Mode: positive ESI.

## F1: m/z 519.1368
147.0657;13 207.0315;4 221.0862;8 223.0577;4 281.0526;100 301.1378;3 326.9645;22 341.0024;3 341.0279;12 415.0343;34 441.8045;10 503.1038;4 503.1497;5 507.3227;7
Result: Likely siloxane background ion. RT = 1345 s

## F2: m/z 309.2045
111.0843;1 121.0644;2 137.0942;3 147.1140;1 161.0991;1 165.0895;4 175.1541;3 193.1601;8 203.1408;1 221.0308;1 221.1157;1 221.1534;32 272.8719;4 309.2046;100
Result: [M+Na]+ of C16H30O4; best candidate, uncertain: 2,2,4-Trimethyl-1,3-pentadienol diisobutyrate, CC(C)C(=O)OCC(C)(C)C(OC(=O)C(C)C)C(C)C. A better scan would help confirm this. RT = 1348 s.
Candidates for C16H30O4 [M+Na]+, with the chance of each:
2,2,4-Trimethyl-1,3-pentadienol diisobutyrate, CC(C)C(=O)OCC(C)(C)C(OC(=O)C(C)C)C(C)C: 0.57
2,4,4-trimethylpentane-1,3-diyl bis(2-methylpropanoate), CC(C)C(=O)OCC(C)C(OC(=O)C(C)C)C(C)(C)C: 0.08
not listed: 0.35
Peak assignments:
121.0644: C8H9O+
137.0942: C7H14NaO+
165.0895: C8H14NaO2+
193.1601: C13H21O+
203.1408: C12H20NaO+
309.2046: precursor

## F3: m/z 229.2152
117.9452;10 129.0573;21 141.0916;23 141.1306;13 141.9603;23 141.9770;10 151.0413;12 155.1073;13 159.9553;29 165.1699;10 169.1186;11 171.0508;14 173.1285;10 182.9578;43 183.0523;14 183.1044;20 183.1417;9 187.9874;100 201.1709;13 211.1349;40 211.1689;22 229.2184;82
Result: Unassigned. RT = 1349 s

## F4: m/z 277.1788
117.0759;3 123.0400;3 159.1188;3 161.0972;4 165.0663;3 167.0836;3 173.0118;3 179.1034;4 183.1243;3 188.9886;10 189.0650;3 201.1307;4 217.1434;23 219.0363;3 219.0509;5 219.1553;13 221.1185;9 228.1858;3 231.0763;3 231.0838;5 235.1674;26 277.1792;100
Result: Ion formula probably C17H25O3+. This spectrum alone may not be enough to confirm it. RT = 1349 s

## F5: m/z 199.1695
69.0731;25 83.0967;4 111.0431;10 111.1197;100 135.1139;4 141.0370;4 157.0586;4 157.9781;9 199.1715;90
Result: The ion is C12H23O2+. A better scan would help confirm this. Some main peaks are unassigned, so the spectrum may be mixed. RT = 1350 s

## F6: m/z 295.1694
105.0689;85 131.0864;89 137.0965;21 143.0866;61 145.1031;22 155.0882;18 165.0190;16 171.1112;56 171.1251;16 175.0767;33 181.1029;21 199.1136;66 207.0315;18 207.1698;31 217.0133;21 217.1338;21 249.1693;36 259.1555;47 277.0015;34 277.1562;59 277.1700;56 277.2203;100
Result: Low-mass fragments fit 143.0866 C11H11+, 131.0864 C10H11+. RT = 1350 s

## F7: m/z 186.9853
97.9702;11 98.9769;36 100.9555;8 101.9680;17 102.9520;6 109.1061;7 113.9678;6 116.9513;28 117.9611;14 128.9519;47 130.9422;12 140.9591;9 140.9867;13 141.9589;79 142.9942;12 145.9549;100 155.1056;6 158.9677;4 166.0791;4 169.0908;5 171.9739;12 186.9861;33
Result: Likely inorganic or metal-containing ion. RT = 1353 s

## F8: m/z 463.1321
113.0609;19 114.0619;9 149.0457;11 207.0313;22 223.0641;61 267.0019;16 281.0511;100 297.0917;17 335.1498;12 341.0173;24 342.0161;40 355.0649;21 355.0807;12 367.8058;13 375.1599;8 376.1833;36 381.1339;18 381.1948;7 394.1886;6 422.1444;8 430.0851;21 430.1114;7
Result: Likely siloxane background ion. A better scan would help confirm this. RT = 1358 s

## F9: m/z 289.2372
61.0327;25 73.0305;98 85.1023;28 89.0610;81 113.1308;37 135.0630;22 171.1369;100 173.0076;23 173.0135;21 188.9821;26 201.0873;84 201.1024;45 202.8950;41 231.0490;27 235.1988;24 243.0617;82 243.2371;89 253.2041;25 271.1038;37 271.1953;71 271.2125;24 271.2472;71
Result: C16H33O4+; most likely C16H32O4 as [M+H]+. No structure assigned. RT = 1408 s

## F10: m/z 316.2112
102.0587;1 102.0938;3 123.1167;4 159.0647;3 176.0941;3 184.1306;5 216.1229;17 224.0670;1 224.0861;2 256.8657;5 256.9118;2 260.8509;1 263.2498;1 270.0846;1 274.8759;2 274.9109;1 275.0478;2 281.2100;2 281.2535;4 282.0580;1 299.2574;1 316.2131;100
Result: Ion formula probably C16H30NO5+. RT = 1434 s

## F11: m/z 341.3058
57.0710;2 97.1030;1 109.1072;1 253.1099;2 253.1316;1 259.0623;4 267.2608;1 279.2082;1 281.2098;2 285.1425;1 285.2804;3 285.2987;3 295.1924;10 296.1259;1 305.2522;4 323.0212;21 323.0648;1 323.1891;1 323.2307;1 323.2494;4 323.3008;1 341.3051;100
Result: Ion formula probably C21H41O3+. RT = 1463 s

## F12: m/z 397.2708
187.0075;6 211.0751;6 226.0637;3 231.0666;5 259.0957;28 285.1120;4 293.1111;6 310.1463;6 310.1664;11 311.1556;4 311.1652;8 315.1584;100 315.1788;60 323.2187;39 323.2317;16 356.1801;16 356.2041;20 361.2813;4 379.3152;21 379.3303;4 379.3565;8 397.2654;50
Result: The ion is C21H42KO4+. This ion alone may not settle the call. Some main peaks are unassigned, so the spectrum may be mixed. RT = 1471 s

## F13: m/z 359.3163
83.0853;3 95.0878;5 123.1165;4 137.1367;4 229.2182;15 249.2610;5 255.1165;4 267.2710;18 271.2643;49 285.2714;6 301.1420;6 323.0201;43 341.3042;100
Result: A weak lead: MG 18:0, C21H42O4, [M+H]+. RT = 1494 s.
Peak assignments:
229.2182: C14H29O2+
267.2710: C18H35O+ (loss of C3H8O3)
271.2643: C17H35O2+ (loss of C4H8O2)
341.3042: C21H41O3+ (loss of H2O)

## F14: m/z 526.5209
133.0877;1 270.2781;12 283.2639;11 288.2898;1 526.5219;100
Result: C33H68NO3+; most likely C33H67NO3 as [M+H]+. No structure assigned. RT = 1499 s.
Peak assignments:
283.2639: C18H35O2+
288.2898: C17H38NO2+
526.5219: precursor

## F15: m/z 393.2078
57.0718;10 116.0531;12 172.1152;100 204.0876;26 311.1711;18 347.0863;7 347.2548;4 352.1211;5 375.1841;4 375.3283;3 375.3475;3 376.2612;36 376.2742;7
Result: Ion formula probably C18H37N2OS3+. A better scan would help confirm this. RT = 1563 s.
Peak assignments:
116.0531: C5H10NS+
172.1152: C9H18NS+
204.0876: C9H18NS2+

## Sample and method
Acquired on: TripleTOF 5600
Treatment: 5.13 M NaCl
Method: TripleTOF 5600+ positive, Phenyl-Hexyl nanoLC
Run type: medium control
Material: culture medium
Dataset: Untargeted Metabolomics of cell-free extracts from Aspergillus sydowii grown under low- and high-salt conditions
Keywords: untargeted metabolomics, exometabolome, aspergillus
Accession: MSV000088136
